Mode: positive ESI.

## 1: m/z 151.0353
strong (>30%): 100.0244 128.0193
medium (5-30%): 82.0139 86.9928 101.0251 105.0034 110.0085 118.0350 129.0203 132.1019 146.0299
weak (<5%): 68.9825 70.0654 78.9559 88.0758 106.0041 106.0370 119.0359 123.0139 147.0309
Likely magnesium adduct ion: MgC5H7N2O2+. Eluted at 0.2 min.

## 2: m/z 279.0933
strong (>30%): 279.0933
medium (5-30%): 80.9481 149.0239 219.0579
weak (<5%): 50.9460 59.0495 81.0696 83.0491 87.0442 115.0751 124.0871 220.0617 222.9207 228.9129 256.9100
Composition C18H16OP+; not identified further. A better scan would help confirm this. Eluted at 0.2 min.

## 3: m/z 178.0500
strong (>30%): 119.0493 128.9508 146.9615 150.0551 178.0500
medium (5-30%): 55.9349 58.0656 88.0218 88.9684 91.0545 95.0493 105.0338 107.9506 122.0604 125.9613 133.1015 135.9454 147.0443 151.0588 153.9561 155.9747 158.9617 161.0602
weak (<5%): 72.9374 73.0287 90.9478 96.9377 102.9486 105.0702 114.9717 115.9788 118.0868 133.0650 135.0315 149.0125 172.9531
Best ion formula, uncertain: C9H8NO3+. Eluted at 0.1 min.

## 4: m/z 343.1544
strong (>30%): 105.0336 [C7H5O+] 163.0756 [C10H11O2+]
medium (5-30%): 164.0793
weak (<5%): 89.0595
[M+H]+ of C20H22O5; best candidate, uncertain: Di(propylene glycol) dibenzoate, CC(COCC(C)OC(=O)c1ccccc1)OC(=O)c1ccccc1. Eluted at 0.1 min.
Chance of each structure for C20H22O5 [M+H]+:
Di(propylene glycol) dibenzoate, CC(COCC(C)OC(=O)c1ccccc1)OC(=O)c1ccccc1 0.61
2-(2-benzoyloxypropoxy)propyl benzoate, CC(COC(=O)c1ccccc1)OCC(C)OC(=O)c1ccccc1 0.11
3-(3-benzoyloxypropoxy)propyl benzoate, O=C(OCCCOCCCOC(=O)c1ccccc1)c1ccccc1 0.10
2-(1-benzoyloxypropan-2-yloxy)propyl benzoate, CC(COC(=O)c1ccccc1)OC(C)COC(=O)c1ccccc1 0.09
not listed 0.09

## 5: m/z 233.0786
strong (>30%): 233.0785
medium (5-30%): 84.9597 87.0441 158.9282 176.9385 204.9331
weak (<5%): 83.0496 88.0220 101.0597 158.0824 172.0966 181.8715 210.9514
Likely inorganic or metal-containing ion. A better scan would help confirm this. Eluted at 0.2 min.

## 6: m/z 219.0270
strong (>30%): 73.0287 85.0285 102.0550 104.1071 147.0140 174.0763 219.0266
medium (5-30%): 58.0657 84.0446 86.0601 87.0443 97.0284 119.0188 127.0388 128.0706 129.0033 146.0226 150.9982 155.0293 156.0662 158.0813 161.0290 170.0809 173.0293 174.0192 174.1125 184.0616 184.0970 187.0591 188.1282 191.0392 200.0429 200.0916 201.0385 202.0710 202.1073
Best ion formula, uncertain: C6H12KO6+. A better scan would help confirm this. Eluted at 0.3 min.

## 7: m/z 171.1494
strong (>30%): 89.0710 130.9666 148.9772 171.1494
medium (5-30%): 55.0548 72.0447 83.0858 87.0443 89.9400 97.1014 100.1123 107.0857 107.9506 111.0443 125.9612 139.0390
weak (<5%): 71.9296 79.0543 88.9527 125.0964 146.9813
Best ion formula, uncertain: C9H19N2O+. Some main peaks are unassigned, so the spectrum may be mixed. Eluted at 0.1 min.

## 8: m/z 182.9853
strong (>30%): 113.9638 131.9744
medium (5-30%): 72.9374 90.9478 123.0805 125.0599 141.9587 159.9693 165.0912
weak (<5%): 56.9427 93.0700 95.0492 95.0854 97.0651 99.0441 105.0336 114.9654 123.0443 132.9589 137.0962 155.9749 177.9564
Likely inorganic or metal-containing ion. Eluted at 0.1 min.

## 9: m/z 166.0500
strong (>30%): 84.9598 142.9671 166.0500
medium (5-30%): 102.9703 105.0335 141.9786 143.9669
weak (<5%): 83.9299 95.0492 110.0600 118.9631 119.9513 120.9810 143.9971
Best ion formula, uncertain: C8H8NO3+. A better scan would help confirm this. Some main peaks are unassigned, so the spectrum may be mixed. Eluted at 0.1 min.

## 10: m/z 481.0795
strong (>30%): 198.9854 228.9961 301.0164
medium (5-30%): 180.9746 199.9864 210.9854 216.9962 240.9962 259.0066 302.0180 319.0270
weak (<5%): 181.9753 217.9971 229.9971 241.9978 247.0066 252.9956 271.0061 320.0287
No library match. Formula: undetermined. Neutral losses: C6H10O5 to 319.0270, C6H12O6 to 301.0164. Eluted at 0.3 min.

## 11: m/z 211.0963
strong (>30%): 105.0336 [C7H5O+] 149.0599 [C9H9O2+]
medium (5-30%): 95.0492 [C6H7O+] 99.0443 [C5H7O2+] 106.0370 150.0637 200.9187
weak (<5%): 133.1011 193.1227
[M+H]+ of C11H14O4; a weak lead is 2-(2-Hydroxyethoxy)ethyl benzoate, O=C(OCCOCCO)c1ccccc1 or something close to it. Likely class: Benzene and substituted derivatives. Eluted at 0.1 min.
Chance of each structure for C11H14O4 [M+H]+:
2-(2-Hydroxyethoxy)ethyl benzoate, O=C(OCCOCCO)c1ccccc1 0.44
not listed 0.56

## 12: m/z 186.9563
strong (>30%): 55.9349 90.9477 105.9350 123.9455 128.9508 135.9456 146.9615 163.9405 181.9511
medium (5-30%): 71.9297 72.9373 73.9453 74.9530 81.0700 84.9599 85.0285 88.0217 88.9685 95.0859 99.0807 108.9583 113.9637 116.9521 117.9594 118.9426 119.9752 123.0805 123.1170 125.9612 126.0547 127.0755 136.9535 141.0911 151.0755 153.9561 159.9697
Likely inorganic or metal-containing ion. Eluted at 0.2 min.

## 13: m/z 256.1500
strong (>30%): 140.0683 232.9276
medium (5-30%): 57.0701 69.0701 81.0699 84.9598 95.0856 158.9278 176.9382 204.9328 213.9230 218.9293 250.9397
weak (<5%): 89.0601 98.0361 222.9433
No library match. Formula: undetermined. Fragments with one fitting formula: 69.0701 C5H9+, 57.0701 C4H9+. Eluted at 0.1 min.

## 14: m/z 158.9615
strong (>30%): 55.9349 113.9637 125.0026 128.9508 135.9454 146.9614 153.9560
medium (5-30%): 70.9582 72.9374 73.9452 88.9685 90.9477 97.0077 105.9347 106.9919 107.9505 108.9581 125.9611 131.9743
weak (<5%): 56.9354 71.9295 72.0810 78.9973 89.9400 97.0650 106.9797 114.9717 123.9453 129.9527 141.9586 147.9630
Likely inorganic or metal-containing ion. Eluted at 0.1 min.

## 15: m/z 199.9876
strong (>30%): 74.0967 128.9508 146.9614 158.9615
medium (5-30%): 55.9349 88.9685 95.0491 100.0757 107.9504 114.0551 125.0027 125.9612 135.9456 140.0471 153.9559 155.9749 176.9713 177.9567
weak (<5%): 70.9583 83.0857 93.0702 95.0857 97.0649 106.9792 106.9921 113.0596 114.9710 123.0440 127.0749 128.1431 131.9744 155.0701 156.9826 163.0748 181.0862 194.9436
Likely iron adduct ion: FeC5H8N2O3+. Eluted at 0.1 min.

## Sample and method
Sample origin: Homo sapiens
MS platform: Q Exactive
Study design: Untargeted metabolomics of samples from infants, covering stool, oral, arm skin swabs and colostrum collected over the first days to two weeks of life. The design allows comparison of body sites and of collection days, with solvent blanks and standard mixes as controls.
Material: arm skin swab
Time: day 5
Extract: ethanol-water (9:1)
Method: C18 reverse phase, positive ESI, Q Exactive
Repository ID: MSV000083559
